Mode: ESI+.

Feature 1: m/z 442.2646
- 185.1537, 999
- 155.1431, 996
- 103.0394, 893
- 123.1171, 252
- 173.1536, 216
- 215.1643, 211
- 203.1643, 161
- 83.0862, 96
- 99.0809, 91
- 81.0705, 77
Likely formula C19H36O10 ([M+NH4]+, ion C19H40NO10+). Retention time: 625 s.
Peaks:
  215.1643 = C12H23O3+
  203.1643 = C11H23O3+
  185.1537 = C11H21O2+
  173.1536 = C10H21O2+
  155.1431 = C10H19O+
  123.1171 = C9H15+
  103.0394 = C4H7O3+
  99.0809 = C6H11O+
  83.0862 = C6H11+
  81.0705 = C6H9+

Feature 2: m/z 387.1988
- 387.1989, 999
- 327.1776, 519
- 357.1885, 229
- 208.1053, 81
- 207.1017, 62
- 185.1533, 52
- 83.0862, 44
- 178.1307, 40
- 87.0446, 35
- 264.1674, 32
Best ion formula, uncertain: C17H32NaO8+. Retention time: 623 s.

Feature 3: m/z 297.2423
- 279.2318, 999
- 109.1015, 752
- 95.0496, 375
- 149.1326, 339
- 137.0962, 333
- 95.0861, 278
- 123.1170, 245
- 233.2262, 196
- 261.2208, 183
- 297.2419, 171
Likely formula C18H32O3 ([M+H]+, ion C18H33O3+). Retention time: 614 s.
Peaks:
  297.2419 = C18H33O3+ (precursor)
  149.1326 = C11H17+
  137.0962 = C9H13O+
  123.1170 = C9H15+
  109.1015 = C8H13+
  95.0861 = C7H11+
  95.0496 = C6H7O+

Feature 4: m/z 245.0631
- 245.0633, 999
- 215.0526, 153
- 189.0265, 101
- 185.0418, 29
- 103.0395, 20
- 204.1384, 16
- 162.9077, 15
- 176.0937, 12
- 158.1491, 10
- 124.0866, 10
Precursor loses CH2O to 215.0526, C2H4O2 to 185.0418. By mass alone: 103.0395 C4H7O3+. No formula scored well. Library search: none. Retention time: 616 s.

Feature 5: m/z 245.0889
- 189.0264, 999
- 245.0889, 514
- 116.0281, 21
Best ion formula, uncertain: C9H17N4S2+. Retention time: 611 s.
Peaks:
  245.0889 = C9H17N4S2+ (precursor)
  189.0264 = C5H9N4S2+ loss of C4H8

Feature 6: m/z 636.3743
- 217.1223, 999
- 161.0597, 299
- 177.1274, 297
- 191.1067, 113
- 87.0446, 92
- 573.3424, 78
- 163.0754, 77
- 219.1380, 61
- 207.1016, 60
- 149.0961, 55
Best ion formula, uncertain: C34H54NO10+. Retention time: 624 s.
Peaks:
  573.3424 = C33H49O8+ loss of CH5NO2
  219.1380 = C14H19O2+
  217.1223 = C14H17O2+
  207.1016 = C12H15O3+
  191.1067 = C12H15O2+
  177.1274 = C12H17O+
  163.0754 = C10H11O2+
  161.0597 = C10H9O2+
  149.0961 = C10H13O+
  87.0446 = C4H7O2+

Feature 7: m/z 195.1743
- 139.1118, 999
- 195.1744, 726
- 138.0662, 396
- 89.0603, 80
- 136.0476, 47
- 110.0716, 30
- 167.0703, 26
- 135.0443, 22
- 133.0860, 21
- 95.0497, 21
Likely formula C13H22O ([M+H]+, ion C13H23O+). Retention time: 612 s.
Peaks:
  195.1744 = C13H23O+ (precursor)
  139.1118 = C9H15O+ loss of C4H8

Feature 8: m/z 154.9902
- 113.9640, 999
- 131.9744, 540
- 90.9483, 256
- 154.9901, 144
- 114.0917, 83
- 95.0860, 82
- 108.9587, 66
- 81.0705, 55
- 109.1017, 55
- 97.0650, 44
Likely iron adduct ion: FeC4H7N2O+. Retention time: 620 s.
